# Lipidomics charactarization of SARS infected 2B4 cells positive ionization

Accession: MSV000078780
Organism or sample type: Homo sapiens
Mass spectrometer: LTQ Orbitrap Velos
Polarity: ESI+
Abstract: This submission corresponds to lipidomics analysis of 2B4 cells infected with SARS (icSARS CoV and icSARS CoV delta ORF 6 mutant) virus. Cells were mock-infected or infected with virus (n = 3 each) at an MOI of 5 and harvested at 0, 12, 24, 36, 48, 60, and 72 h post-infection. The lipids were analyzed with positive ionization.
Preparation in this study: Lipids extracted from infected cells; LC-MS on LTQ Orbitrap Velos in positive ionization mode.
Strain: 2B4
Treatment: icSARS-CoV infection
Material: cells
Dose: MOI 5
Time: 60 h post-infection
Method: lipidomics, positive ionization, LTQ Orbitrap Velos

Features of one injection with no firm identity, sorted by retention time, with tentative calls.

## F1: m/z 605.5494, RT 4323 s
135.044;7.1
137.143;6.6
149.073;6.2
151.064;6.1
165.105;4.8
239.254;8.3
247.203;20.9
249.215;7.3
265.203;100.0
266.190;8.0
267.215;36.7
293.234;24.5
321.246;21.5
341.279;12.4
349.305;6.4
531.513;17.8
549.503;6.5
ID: The ion is C39H73O4+. This scan alone may not settle the call.

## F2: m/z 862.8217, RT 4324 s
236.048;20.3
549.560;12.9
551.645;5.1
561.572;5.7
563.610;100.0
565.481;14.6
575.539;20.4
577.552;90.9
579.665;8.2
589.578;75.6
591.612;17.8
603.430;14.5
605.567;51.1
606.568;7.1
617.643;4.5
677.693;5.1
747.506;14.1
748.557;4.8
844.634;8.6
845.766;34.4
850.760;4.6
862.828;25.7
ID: Ion formula probably C55H108NO5+. Class: Glycerolipids. This scan alone may not settle the call.
Peak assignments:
549.560 = C37H73O2+
563.610 = C39H79O+
565.481 = C35H65O5+
575.539 = C38H71O3+
577.552 = C38H73O3+
862.828 = C55H108NO5+ (precursor)

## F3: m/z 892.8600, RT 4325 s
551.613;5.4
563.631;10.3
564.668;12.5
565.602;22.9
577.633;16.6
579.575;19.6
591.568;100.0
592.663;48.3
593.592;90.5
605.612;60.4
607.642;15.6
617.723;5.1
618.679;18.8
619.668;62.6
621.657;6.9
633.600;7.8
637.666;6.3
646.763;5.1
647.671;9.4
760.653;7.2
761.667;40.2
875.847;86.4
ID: Ion formula probably C57H112NO5+. What was isolated is the M+2 isotope of that ion.

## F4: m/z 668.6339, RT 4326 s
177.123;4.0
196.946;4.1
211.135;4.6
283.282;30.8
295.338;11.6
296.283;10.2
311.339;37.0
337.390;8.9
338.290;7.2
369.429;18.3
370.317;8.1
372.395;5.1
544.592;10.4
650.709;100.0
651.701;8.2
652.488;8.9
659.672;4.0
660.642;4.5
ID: Ion formula probably C45H82NO2+. This scan alone may not settle the call. Much of the strong signal is not assigned to this ion.

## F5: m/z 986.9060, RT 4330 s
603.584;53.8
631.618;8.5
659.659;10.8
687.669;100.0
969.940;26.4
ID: The ion is C63H120NO6+. This scan alone may not settle the call.

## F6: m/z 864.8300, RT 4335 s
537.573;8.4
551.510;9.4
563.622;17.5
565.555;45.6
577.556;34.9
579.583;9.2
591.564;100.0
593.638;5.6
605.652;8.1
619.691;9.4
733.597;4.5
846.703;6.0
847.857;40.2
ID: The ion is C55H110NO5+. This scan alone may not settle the call.

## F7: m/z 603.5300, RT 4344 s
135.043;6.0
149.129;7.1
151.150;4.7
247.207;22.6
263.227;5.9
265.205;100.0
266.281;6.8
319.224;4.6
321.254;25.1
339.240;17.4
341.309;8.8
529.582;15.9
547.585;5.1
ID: Ion formula probably C39H71O4+. This scan alone may not settle the call. Much of the strong signal is not assigned to this ion.

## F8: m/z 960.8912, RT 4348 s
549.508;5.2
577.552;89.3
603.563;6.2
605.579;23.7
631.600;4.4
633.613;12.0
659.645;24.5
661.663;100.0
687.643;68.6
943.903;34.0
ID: The ion is C61H118NO6+.
